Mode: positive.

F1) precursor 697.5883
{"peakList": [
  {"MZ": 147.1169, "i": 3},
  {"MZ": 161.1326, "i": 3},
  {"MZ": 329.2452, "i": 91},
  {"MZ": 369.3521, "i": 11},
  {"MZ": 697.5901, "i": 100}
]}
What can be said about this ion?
Ion C47H78NaO2+, likely [M+Na]+ of C47H78O2; structure open. Class: Steroids and steroid derivatives. Estimated probability 0.95. Elutes at 28.5 min.
Peak formulas, by exact mass: 329.2452: C20H34NaO2+; 369.3521: C27H45+; 697.5901: precursor

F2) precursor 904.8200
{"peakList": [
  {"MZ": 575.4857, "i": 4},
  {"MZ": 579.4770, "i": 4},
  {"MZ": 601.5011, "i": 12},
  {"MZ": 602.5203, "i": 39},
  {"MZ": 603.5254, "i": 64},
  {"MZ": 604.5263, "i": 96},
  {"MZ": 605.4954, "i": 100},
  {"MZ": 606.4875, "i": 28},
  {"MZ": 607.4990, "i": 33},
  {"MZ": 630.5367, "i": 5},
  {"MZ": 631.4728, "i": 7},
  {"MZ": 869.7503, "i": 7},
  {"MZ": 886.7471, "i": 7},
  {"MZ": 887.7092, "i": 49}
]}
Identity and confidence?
Tentative composition C57H108NO6+. What was isolated is the M+2 isotope of that ion. Elutes at 28.2 min.

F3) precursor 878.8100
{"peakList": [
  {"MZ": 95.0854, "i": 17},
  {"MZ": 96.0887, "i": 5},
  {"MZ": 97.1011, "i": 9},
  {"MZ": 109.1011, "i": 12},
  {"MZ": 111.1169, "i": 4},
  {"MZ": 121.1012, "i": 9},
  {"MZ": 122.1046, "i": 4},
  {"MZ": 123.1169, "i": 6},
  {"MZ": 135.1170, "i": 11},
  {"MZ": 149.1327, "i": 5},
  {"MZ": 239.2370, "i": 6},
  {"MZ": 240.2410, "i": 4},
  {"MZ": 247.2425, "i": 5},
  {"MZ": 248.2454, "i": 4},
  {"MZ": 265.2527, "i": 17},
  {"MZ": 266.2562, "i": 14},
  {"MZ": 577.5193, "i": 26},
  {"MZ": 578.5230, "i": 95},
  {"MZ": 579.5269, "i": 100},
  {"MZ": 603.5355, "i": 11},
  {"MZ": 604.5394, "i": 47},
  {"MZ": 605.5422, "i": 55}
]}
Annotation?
Tentative composition C55H106NO6+. What was isolated is the M+2 isotope of that ion. Elutes at 28.0 min.

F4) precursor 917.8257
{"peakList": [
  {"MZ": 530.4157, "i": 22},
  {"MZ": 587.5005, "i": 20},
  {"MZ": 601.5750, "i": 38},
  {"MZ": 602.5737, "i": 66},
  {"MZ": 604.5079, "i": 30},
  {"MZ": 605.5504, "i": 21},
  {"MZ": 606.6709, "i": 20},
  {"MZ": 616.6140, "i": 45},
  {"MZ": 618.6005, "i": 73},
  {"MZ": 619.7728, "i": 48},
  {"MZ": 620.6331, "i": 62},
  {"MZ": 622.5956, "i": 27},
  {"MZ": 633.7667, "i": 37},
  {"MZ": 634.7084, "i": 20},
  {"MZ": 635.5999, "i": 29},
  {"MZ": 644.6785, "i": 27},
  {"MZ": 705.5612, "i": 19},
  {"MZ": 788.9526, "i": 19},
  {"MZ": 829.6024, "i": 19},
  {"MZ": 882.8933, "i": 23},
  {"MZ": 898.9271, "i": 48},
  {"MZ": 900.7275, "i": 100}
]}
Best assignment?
Tentative composition C57H109N2O6+. This scan alone may not settle the call. Elutes at 28.1 min.

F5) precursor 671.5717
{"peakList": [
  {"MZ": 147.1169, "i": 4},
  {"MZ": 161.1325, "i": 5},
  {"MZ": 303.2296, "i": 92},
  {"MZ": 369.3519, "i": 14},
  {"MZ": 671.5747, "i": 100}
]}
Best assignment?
Tentatively the lipid CE 18:2 (C45H76O2, [M+Na]+). Estimated probability 0.58. Elutes at 28.4 min.
Peak formulas, by exact mass: 147.1169: C11H15+; 161.1325: C12H17+; 303.2296: C18H32NaO2+; 369.3519: C27H45+; 671.5747: precursor

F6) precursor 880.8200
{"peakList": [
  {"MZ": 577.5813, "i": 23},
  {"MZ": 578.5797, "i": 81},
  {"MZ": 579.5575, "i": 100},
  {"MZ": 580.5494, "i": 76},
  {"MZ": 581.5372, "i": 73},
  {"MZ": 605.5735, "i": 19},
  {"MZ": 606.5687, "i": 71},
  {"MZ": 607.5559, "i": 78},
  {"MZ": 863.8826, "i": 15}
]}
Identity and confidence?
Tentative composition C55H108NO6+. What was isolated is the M+2 isotope of that ion. Estimated probability 0.56. Elutes at 28.5 min.

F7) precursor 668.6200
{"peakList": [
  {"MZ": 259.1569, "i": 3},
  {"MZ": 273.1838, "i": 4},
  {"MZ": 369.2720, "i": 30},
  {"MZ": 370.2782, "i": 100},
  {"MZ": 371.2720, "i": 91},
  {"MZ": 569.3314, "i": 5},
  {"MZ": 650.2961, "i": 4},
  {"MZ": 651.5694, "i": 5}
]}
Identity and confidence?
Tentative composition C41H82NO5+. This scan alone may not settle the call. Some main peaks are unassigned, so the spectrum may be mixed. Elutes at 28.5 min.

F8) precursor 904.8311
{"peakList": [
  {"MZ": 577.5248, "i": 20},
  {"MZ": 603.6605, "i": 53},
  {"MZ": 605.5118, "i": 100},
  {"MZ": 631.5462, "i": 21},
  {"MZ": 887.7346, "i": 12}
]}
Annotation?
Tentative composition C57H110NO6+. This scan alone may not settle the call. Elutes at 28.5 min.

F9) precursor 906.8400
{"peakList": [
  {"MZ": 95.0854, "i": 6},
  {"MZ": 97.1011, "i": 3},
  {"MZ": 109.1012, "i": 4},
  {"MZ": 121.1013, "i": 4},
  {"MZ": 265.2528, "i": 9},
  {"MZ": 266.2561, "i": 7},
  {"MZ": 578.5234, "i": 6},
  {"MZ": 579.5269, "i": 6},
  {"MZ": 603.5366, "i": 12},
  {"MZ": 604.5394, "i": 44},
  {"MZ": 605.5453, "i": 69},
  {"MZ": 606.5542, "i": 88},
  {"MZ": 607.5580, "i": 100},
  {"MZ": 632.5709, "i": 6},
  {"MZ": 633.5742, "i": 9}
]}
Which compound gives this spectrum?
The ion is C57H110NO6+. What was isolated is the M+2 isotope of that ion. Elutes at 28.5 min.

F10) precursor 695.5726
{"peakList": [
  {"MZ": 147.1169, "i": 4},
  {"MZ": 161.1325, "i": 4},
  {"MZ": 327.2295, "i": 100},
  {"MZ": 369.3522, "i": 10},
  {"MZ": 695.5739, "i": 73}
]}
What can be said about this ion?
Probably CE 20:4, C47H76O2, as [M+Na]+. Estimated probability 0.80. Elutes at 28.0 min.
Peak formulas, by exact mass: 161.1325: C12H17+; 327.2295: C20H32NaO2+; 369.3522: C27H45+; 695.5739: precursor

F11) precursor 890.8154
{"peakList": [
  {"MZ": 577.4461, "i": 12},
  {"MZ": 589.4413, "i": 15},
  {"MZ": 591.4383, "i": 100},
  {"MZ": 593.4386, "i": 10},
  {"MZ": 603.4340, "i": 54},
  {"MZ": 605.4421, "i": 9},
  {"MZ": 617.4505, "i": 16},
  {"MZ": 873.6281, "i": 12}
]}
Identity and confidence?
The ion is C56H108NO6+. This scan alone may not settle the call. Some main peaks are unassigned, so the spectrum may be mixed. Elutes at 28.4 min.

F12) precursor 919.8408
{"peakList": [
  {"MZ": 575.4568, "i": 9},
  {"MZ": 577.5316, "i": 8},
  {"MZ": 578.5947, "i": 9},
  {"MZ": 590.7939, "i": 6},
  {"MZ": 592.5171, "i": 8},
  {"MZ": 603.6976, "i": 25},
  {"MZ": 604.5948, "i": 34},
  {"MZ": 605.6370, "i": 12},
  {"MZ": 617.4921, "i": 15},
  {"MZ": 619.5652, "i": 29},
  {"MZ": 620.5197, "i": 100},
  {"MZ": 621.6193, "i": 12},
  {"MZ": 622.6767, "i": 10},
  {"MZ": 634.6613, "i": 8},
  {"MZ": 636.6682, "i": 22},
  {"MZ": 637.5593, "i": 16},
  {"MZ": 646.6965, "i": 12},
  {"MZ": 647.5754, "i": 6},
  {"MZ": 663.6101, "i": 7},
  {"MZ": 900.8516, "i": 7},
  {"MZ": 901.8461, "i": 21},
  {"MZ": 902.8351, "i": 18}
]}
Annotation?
Tentative composition C57H111N2O6+. This ion alone may not settle the call. Elutes at 28.6 min.

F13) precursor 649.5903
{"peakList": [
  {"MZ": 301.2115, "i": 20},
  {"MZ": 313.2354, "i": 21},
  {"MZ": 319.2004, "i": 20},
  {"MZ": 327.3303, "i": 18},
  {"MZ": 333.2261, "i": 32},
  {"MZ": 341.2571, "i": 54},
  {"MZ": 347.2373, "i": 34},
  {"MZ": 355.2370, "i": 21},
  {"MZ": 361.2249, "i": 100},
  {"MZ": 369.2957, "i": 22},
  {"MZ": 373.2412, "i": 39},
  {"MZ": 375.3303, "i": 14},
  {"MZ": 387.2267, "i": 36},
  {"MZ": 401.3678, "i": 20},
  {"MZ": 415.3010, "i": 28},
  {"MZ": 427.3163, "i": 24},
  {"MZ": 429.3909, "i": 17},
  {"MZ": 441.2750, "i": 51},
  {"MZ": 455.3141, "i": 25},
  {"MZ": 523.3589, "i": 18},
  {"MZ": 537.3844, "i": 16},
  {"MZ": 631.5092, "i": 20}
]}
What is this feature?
Tentative composition C45H77O2+. This scan alone may not settle the call. Some main peaks are unassigned, so the spectrum may be mixed. Elutes at 28.4 min.

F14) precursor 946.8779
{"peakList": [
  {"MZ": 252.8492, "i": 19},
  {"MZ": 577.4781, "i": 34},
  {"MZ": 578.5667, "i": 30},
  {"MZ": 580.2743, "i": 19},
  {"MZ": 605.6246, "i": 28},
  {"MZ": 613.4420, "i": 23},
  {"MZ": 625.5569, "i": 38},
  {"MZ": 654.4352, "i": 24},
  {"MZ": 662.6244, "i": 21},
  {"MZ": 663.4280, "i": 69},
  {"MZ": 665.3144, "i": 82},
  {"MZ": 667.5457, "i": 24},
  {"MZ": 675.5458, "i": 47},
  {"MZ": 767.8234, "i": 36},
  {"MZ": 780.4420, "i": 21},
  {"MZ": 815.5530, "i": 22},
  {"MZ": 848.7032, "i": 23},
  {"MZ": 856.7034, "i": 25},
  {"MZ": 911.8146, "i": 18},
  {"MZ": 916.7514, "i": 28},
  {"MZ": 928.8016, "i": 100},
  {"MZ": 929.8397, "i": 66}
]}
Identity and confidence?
Tentative composition C60H116NO6+. Some main peaks are unassigned, so the spectrum may be mixed. Elutes at 28.1 min.

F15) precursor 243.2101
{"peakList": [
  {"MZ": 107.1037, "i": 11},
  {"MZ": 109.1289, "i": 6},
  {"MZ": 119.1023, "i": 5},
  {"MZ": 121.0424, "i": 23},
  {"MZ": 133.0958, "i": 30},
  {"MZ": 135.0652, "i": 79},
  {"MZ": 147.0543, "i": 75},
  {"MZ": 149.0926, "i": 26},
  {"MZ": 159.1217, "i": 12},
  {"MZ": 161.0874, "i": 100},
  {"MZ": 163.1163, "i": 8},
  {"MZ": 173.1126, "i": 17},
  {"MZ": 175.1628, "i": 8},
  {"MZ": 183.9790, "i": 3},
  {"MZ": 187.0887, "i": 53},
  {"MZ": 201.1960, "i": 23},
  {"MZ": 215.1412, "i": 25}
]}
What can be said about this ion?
The ion is C18H27+. This scan alone may not settle the call. Some main peaks are unassigned, so the spectrum may be mixed. Elutes at 28.4 min.

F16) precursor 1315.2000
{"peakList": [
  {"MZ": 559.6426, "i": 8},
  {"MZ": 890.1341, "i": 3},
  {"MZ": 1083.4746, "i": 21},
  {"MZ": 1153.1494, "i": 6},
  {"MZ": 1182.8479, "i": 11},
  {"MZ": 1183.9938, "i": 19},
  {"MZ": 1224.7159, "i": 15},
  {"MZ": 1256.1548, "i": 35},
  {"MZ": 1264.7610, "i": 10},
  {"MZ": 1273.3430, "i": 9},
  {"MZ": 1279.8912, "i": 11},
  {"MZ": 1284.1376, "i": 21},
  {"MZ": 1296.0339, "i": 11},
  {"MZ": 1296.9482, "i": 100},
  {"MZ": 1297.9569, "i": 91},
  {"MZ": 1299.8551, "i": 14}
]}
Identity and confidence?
Tentative composition C90H156NO4+. This ion alone may not settle the call. Some main peaks are unassigned, so the spectrum may be mixed. Elutes at 28.3 min.

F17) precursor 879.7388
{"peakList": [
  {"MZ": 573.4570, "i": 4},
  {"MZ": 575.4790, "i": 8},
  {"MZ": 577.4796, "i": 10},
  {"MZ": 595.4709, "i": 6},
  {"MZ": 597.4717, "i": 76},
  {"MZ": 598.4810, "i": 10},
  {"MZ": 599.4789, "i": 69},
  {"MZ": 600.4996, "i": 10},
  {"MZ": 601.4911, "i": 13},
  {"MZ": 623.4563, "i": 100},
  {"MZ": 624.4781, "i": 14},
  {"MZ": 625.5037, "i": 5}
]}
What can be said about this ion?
The ion is C55H100NaO6+. This scan alone may not settle the call. Some main peaks are unassigned, so the spectrum may be mixed. Elutes at 27.8 min.

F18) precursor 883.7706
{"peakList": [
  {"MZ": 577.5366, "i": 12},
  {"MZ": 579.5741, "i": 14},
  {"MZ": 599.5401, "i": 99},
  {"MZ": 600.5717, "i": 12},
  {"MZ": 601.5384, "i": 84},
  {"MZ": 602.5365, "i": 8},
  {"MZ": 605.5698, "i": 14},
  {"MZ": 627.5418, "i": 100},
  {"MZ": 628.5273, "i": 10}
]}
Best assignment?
The ion is C55H104NaO6+. Class: Glycerolipids. This scan alone may not settle the call. Estimated probability 0.97. Elutes at 28.6 min.
Peak formulas, by exact mass: 601.5384: C36H73O6+

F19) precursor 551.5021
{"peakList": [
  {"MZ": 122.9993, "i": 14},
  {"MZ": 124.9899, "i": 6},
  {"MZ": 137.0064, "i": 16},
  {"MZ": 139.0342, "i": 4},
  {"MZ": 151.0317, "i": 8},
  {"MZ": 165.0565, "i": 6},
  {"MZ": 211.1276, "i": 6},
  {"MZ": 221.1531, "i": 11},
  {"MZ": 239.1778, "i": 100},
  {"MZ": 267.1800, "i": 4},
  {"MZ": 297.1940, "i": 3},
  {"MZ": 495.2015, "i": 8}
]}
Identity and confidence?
The ion is C35H67O4+. This scan alone may not settle the call. Elutes at 28.1 min.

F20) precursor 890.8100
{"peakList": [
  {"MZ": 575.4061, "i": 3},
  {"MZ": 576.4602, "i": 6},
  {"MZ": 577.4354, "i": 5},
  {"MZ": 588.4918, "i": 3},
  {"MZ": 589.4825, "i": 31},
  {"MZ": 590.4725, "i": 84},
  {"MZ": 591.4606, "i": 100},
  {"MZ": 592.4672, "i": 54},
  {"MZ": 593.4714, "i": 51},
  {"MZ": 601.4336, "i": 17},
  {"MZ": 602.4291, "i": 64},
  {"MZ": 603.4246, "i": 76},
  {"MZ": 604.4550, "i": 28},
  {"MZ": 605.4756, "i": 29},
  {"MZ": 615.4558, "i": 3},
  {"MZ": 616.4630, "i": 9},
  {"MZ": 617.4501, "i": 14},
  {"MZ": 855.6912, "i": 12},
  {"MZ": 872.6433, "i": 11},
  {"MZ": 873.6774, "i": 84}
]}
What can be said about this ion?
Tentative composition C56H106NO6+. What was isolated is the M+2 isotope of that ion. Elutes at 27.9 min.

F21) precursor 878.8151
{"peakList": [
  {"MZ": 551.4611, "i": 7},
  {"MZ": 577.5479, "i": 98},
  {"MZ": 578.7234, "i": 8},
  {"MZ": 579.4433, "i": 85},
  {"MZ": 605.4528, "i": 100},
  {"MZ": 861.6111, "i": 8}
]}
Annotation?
Tentative composition C55H108NO6+. This scan alone may not settle the call. Some main peaks are unassigned, so the spectrum may be mixed. Elutes at 28.5 min.

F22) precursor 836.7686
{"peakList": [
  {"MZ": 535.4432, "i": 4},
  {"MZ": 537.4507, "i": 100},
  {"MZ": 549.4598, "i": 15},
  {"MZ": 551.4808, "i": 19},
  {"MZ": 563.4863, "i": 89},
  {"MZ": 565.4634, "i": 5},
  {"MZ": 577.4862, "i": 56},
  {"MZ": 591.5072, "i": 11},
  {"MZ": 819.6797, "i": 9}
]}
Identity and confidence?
Tentative composition C52H102NO6+. Elutes at 27.9 min.

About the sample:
Species: Homo sapiens
MS platform: LTQ Velos ETD
Preparation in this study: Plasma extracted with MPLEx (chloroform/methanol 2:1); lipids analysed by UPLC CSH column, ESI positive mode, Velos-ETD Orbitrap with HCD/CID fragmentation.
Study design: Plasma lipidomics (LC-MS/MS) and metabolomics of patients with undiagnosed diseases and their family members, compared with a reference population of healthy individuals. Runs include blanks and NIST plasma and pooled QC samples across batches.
Method: LC-MS/MS lipidomics, positive mode
Material: blood plasma
Clinical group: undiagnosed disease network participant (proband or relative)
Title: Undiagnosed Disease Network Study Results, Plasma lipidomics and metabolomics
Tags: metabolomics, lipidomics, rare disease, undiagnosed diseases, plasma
